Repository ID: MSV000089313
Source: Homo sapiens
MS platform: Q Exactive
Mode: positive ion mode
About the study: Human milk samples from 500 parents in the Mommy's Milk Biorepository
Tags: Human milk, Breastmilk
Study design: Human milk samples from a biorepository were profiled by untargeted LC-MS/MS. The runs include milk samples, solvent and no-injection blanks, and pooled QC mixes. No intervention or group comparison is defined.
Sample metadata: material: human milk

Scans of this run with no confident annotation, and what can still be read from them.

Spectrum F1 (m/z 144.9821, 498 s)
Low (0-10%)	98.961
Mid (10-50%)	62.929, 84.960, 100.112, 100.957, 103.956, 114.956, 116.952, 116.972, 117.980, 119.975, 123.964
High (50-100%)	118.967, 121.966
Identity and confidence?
Likely inorganic or metal-containing ion.

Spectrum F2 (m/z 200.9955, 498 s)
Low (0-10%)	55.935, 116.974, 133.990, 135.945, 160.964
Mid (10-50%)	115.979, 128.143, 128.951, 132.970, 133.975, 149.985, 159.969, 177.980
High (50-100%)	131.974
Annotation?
Likely inorganic or metal-containing ion.

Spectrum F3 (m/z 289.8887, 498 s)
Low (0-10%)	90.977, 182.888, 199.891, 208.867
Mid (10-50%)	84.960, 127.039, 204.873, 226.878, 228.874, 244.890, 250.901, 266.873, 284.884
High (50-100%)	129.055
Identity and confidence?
Likely inorganic or metal-containing ion.

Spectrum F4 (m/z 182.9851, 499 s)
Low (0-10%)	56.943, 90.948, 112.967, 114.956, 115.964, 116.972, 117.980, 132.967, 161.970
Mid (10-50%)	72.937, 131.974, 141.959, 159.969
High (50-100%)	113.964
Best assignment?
Likely inorganic or metal-containing ion.

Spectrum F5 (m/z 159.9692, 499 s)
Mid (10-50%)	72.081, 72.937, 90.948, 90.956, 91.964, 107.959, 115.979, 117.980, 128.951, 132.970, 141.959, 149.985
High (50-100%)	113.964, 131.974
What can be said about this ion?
Likely inorganic or metal-containing ion.

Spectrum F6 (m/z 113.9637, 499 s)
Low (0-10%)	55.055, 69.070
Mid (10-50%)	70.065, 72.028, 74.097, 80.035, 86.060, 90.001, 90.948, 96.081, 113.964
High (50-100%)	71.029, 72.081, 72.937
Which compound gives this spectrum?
Reads as iron adduct ion (FeC2H4NO+). A better scan would help confirm this.

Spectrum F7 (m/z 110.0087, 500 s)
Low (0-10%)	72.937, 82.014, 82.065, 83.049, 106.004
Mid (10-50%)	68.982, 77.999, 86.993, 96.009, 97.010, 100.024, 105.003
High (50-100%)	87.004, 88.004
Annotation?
Reads as magnesium adduct ion (MgC3H4NO2+).

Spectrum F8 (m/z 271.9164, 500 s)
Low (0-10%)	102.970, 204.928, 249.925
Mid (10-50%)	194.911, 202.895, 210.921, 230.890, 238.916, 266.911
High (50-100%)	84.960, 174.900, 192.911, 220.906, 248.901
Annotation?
Likely inorganic or metal-containing ion.
